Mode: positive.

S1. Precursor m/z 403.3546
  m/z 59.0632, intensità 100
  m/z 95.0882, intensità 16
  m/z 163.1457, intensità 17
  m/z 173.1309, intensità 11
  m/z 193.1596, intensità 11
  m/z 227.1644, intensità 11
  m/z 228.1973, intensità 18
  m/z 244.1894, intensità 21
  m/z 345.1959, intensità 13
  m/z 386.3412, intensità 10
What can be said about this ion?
Ion formula probably C27H47O2+. May be an in-source fragment. Some main peaks are unassigned, so the spectrum may be mixed. It comes off at 3.3 min.

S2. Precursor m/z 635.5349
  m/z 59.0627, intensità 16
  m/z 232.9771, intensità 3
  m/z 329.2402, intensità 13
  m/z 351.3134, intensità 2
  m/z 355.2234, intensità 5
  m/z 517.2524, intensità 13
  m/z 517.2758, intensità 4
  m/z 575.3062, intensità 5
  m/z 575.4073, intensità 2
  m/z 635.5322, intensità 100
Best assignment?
Ion formula probably C38H71N2O5+. This ion alone may not settle the call. It comes off at 3.3 min.

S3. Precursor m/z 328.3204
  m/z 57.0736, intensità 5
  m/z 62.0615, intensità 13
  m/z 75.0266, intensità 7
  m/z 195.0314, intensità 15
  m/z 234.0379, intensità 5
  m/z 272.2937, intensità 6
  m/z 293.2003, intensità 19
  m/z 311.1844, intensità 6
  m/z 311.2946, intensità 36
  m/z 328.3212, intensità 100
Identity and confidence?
Likely formula C20H41NO2 ([M+H]+, ion C20H42NO2+). It comes off at 3.4 min.

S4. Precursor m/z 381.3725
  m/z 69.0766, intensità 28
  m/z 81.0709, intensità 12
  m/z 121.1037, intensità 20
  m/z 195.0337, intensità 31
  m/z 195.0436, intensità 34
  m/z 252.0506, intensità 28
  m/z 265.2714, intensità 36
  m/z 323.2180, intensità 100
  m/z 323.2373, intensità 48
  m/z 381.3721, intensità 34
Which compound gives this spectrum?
Ion formula probably C25H49O2+. A better scan would help confirm this. It comes off at 3.4 min.

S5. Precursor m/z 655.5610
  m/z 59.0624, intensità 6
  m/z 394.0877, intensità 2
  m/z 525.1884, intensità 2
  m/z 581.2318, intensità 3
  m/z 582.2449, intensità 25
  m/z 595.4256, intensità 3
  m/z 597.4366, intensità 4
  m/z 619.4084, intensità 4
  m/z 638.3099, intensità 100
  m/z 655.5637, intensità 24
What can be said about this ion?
Ion formula probably C38H75N2O6+. This ion alone may not settle the call. Some main peaks are unassigned, so the spectrum may be mixed. It comes off at 3.4 min.

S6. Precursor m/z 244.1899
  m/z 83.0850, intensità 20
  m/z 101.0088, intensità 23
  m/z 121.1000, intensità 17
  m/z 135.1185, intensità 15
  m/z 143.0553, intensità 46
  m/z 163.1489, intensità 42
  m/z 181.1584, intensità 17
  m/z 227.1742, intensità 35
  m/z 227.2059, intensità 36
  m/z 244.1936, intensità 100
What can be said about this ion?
Fragments with one fitting formula: 83.0850 C6H11+. It comes off at 3.4 min.

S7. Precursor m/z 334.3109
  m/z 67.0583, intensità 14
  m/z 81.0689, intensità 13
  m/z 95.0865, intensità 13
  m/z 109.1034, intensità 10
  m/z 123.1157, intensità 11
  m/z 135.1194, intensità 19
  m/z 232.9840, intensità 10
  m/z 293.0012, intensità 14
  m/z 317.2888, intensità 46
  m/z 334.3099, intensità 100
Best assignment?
Ion formula probably C22H40NO+. It comes off at 3.4 min.

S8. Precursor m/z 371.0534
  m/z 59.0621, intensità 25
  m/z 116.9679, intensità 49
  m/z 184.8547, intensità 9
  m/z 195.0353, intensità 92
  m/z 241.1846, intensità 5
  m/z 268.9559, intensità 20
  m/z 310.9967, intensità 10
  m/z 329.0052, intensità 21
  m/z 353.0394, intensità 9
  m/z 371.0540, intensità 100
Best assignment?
Ion formula probably C22H11O6+. May be an in-source fragment. Some main peaks are unassigned, so the spectrum may be mixed. It comes off at 3.4 min.

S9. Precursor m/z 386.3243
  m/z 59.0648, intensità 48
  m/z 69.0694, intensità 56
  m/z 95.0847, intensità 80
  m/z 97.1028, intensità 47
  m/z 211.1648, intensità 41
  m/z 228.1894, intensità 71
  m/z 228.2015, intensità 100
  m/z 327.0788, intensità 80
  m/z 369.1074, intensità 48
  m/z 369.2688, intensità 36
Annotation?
Fragments with one fitting formula: 69.0694 C5H9+. It comes off at 3.4 min.

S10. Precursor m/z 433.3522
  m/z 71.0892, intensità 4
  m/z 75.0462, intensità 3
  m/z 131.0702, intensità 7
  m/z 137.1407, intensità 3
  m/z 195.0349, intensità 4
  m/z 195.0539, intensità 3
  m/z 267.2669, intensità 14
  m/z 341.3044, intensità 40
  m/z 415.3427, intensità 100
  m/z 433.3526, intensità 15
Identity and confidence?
[M+H]+ of C24H48O6; a weak lead is 3-(2,3-Dihydroxypropoxy)-2-hydroxypropyl stearate, CCCCCCCCCCCCCCCCCC(=O)OCC(O)COCC(O)CO or something close to it. Likely class: Glycerolipids. Estimated probability 0.63. It comes off at 3.4 min.
Candidates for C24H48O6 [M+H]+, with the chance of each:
3-(2,3-Dihydroxypropoxy)-2-hydroxypropyl stearate, CCCCCCCCCCCCCCCCCC(=O)OCC(O)COCC(O)CO 63%
CCCCCCCCCCCCCCCCCC(=O)OC(CO)COCC(O)CO 9%
[2-(2,3-dihydroxypropoxy)-3-hydroxypropyl] octadecanoate, CCCCCCCCCCCCCCCCCC(=O)OCC(CO)OCC(O)CO 4%
CC(C)CCCCCCCCCCCCCCC(=O)OCC(O)COCC(O)CO 3%
something else 21%
Peaks:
131.0702 C6H11O3+
341.3044 C21H41O3+
415.3427 C24H47O5+
433.3526 C24H49O6+ (precursor)

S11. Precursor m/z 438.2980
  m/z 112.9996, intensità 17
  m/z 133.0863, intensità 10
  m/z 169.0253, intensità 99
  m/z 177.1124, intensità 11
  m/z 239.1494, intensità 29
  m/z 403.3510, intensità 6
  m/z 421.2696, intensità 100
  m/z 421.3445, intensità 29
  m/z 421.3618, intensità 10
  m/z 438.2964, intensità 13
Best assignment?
Ion formula probably C21H45NO6P+. The call may need more than this one scan. Estimated probability 0.59. It comes off at 3.4 min.
Peaks:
112.9996 CH6O4P+
169.0253 C4H10O5P+
421.2696 C21H42O6P+
438.2964 C21H45NO6P+ (precursor)

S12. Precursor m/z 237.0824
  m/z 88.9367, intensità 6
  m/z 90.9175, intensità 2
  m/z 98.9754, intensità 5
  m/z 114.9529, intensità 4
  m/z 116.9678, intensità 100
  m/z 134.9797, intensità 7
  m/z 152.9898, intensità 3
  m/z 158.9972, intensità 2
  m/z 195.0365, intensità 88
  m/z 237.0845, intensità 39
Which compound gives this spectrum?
Likely calcium adduct ion: CaC8H21O3S+. Estimated probability 0.93. It comes off at 3.4 min.

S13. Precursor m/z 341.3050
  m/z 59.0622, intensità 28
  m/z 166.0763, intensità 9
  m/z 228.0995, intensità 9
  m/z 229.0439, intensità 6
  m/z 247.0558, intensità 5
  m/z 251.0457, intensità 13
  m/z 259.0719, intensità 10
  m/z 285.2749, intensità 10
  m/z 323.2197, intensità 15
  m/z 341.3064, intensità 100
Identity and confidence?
Ion formula probably C21H41O3+. This ion alone may not settle the call. It comes off at 3.4 min.

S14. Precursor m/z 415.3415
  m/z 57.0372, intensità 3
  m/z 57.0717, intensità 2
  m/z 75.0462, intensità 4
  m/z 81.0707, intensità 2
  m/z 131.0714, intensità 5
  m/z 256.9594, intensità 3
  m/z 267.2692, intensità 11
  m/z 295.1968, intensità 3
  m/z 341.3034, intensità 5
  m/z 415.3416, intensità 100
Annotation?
Ion formula probably C24H47O5+. It comes off at 3.4 min.
Peaks:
81.0707 C6H9+
131.0714 C6H11O3+
267.2692 C18H35O+
415.3416 C24H47O5+ (precursor)

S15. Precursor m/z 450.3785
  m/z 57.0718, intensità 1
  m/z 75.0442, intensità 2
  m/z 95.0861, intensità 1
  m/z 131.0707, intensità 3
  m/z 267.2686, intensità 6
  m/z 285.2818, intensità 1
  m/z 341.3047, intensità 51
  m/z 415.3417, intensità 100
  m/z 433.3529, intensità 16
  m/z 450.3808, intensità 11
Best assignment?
[M+NH4]+ of C24H48O6; a weak lead is 3-(2,3-Dihydroxypropoxy)-2-hydroxypropyl stearate, CCCCCCCCCCCCCCCCCC(=O)OCC(O)COCC(O)CO or something close to it. Likely class: Glycerolipids. Estimated probability 0.65. It comes off at 3.5 min.
Candidates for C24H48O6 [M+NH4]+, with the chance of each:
3-(2,3-Dihydroxypropoxy)-2-hydroxypropyl stearate, CCCCCCCCCCCCCCCCCC(=O)OCC(O)COCC(O)CO 65%
CC(C)CCCCCCCCCCCCCCC(=O)OCC(O)COCC(O)CO 9%
CCCCCCCCCCCCCCCCCC(=O)OC(CO)COCC(O)CO 4%
[2-(2,3-dihydroxypropoxy)-3-hydroxypropyl] octadecanoate, CCCCCCCCCCCCCCCCCC(=O)OCC(CO)OCC(O)CO 4%
something else 18%
Peaks:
341.3047 C21H41O3+
415.3417 C24H47O5+
433.3529 C24H49O6+
450.3808 C24H52NO6+ (precursor)

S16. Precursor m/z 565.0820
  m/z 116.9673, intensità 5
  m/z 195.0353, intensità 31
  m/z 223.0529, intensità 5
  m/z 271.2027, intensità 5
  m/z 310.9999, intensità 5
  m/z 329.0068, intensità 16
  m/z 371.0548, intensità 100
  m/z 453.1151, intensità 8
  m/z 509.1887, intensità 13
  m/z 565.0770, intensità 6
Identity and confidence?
Ranked ion formulas (unconfirmed): C16H27N2O16P2+ (score 0.10, explains 81%). It comes off at 3.5 min.

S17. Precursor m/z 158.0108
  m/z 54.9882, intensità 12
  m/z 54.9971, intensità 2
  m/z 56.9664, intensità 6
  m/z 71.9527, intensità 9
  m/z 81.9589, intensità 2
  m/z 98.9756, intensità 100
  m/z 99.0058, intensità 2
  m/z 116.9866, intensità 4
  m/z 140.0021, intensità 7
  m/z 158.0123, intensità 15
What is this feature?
Likely inorganic or metal-containing ion. Estimated probability 0.80. It comes off at 3.5 min.

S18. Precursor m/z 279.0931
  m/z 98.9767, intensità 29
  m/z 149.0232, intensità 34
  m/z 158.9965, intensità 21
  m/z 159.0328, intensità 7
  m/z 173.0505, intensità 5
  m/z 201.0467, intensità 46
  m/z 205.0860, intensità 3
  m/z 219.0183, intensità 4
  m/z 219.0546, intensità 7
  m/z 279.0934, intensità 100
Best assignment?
[M+H]+ of C18H15OP: Triphenylphosphine oxide, O=P(c1ccccc1)(c1ccccc1)c1ccccc1, or an isomer much like it. It comes off at 3.5 min.

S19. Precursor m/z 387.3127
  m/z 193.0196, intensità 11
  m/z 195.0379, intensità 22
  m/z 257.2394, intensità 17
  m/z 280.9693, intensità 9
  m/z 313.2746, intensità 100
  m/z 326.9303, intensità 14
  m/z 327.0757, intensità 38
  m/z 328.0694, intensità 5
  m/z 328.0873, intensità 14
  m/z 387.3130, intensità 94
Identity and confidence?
Ion formula probably C22H43O5+. A better scan would help confirm this. It comes off at 3.5 min.

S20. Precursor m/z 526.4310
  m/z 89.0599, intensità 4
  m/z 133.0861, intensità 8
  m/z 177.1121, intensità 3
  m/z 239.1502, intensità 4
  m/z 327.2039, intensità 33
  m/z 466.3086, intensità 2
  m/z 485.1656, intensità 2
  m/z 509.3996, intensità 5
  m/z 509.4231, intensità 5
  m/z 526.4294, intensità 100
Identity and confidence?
Likely formula C27H56O8 ([M+NH4]+, ion C27H60NO8+). Likely class: Organooxygen compounds. Estimated probability 0.89. It comes off at 3.5 min.
Peaks:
239.1502 C10H23O6+
327.2039 C14H31O8+
526.4294 C27H60NO8+ (precursor)

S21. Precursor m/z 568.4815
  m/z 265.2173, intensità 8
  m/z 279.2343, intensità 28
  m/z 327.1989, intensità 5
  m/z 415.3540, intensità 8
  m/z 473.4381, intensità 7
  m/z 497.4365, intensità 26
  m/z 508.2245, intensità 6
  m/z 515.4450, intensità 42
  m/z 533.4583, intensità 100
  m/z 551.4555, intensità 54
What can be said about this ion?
Ion formula probably C30H66NO8+. It comes off at 3.6 min.

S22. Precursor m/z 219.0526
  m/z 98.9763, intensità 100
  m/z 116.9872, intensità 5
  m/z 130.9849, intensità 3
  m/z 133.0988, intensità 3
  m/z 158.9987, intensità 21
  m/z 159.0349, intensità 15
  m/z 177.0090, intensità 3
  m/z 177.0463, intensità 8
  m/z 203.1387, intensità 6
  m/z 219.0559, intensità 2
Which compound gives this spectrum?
Likely metal adduct ion. Estimated probability 0.60. It comes off at 3.6 min.

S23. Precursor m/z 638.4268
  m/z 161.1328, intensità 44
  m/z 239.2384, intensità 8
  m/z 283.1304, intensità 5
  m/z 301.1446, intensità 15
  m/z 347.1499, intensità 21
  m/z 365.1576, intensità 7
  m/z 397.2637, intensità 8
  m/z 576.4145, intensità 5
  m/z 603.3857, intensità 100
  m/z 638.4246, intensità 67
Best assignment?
Likely formula C35H56O9 ([M+NH4]+, ion C35H60NO9+). It comes off at 3.6 min.

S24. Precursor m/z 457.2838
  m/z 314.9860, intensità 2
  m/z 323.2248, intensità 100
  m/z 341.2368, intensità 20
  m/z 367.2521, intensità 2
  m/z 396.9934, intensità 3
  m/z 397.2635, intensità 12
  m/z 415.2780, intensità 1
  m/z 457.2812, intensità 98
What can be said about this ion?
Ranked ion formulas (unconfirmed): C30H37N2O2+ (score 0.18, explains 86%). Neutral losses: C2H4O2 to 397.2635. It comes off at 3.6 min.

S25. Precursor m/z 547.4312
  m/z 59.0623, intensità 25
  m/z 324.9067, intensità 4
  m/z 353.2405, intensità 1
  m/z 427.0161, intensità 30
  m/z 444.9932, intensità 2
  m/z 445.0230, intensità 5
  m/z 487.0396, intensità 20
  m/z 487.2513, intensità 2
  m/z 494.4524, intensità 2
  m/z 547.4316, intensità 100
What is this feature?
The ion is C29H59N2O7+. This ion alone may not settle the call. It comes off at 3.6 min.

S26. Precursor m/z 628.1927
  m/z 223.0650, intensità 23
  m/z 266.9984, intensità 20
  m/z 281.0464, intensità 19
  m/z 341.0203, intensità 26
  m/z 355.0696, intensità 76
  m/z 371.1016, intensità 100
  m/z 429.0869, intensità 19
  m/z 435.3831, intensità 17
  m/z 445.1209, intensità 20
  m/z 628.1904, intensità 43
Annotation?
Likely siloxane background ion. Estimated probability 0.95. It comes off at 3.6 min.

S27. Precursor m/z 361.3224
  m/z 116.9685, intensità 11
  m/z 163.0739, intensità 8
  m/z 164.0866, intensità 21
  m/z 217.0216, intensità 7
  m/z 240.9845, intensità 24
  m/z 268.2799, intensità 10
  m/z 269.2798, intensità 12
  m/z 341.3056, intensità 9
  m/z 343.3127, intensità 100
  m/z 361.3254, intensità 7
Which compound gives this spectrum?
Ion formula probably C21H43O4+. What was isolated is the M+2 isotope of that ion. It comes off at 3.7 min.

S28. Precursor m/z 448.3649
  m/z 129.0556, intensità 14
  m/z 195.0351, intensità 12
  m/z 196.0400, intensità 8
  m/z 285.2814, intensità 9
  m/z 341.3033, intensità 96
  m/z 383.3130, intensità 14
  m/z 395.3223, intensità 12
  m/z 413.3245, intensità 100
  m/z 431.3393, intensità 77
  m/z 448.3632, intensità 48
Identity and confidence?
Neutral losses: NH3 to 431.3393. Fragments with one fitting formula: 129.0556 C6H9O3+. It comes off at 3.7 min.

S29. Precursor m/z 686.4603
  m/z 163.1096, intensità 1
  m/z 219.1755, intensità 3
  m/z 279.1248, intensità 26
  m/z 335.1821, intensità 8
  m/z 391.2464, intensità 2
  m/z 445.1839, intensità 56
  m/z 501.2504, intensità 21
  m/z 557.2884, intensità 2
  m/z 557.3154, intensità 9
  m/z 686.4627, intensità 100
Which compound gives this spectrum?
Likely formula C40H60O8 ([M+NH4]+, ion C40H64NO8+). Estimated probability 0.77. It comes off at 3.7 min.
Candidates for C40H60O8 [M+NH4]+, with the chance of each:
CC(C)(C)c1cc(CCC(=O)OCC2(COC(=O)CCc3cc(C(C)(C)C)c(O)c(C(C)(C)C)c3)COCOC2)cc(C(C)(C)C)c1O (in silico) 17%
something else 83%
Peaks:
219.1755 C15H23O+
279.1248 C15H19O5+
335.1821 C26H23+
445.1839 C24H29O8+
501.2504 C28H37O8+
557.3154 C32H45O8+
686.4627 C40H64NO8+ (precursor)

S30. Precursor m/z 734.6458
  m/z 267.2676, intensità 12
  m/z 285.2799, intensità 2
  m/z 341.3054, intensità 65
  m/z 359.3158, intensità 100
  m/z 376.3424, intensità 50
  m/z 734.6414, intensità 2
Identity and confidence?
A weak lead: MG 18:0, C21H42O4, [2M+NH4]+. This ion alone may not settle the call. Estimated probability 0.53. It comes off at 3.7 min.
Peaks:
267.2676 C18H35O+
341.3054 C21H41O3+
359.3158 C21H43O4+
376.3424 C21H46NO4+

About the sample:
Organism: Homo sapiens
Material: fasted plasma
Clinical group: bipolar disorder (type I)
Method: positive mode QTOF
Title: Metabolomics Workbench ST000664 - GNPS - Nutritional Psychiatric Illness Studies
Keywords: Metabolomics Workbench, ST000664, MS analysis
